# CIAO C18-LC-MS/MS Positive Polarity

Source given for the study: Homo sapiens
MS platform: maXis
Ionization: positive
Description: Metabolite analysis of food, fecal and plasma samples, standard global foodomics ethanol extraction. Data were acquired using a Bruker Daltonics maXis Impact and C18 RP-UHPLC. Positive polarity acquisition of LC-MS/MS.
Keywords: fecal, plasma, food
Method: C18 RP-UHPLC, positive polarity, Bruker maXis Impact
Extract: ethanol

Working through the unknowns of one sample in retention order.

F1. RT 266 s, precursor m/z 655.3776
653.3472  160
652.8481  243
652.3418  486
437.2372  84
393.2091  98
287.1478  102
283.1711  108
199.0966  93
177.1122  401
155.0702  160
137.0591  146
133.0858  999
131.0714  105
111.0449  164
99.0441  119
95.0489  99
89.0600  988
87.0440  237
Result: Low-mass fragments fit 111.0449 C6H7O2+, 99.0441 C5H7O2+, 89.0600 C4H9O2+, 87.0440 C4H7O2+. Possible markers: 89.0600 (polyethylene glycol unit).

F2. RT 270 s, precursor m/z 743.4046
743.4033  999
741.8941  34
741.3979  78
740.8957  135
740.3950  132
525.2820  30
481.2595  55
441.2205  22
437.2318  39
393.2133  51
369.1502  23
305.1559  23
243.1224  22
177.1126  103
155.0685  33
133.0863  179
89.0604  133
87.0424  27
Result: Low-mass fragments fit 133.0863 C6H13O3+, 89.0604 C4H9O2+. Possible markers: 133.0863 (polyethylene glycol unit), 89.0604 (polyethylene glycol unit).

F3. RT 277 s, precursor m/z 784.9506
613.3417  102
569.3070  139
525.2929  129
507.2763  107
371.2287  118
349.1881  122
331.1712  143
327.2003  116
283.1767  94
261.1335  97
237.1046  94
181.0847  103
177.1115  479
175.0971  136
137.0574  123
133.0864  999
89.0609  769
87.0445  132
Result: Low-mass fragments fit 133.0864 C6H13O3+, 87.0445 C4H7O2+. Possible markers: 133.0864 (polyethylene glycol unit).

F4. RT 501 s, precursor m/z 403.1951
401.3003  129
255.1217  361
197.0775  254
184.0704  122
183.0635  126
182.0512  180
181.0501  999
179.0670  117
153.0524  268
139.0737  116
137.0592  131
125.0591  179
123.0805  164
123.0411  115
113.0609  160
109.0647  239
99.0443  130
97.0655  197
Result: Low-mass fragments fit 99.0443 C5H7O2+, 97.0655 C6H9O+.

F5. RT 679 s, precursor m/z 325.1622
323.1461  198
193.0847  234 = C9H14NaO3+ (loss of C6H12O3)
177.1261  160 = C10H18NaO+ (loss of C5H8O5)
159.1177  197 = C12H15+ (loss of C3H11NaO6)
137.0980  264
135.1154  230
133.1018  211 = C10H13+ (loss of C5H13NaO6)
124.0853  279
123.1164  206 = C9H15+
123.0799  999
121.1015  213 = C9H13+
119.0852  166 = C9H11+
111.0450  169 = C6H7O2+
109.1023  175 = C8H13+
109.0639  237
99.0447  284 = C5H7O2+
97.0646  191 = C6H9O+
95.0865  180 = C7H11+
Result: Best ion formula, uncertain: C15H26NaO6+. The call may need more than this one scan.

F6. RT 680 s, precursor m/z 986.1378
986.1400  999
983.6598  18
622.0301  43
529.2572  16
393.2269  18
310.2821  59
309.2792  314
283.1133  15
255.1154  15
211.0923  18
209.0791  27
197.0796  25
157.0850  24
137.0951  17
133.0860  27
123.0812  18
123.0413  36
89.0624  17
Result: Low-mass fragments fit 133.0860 C6H13O3+.
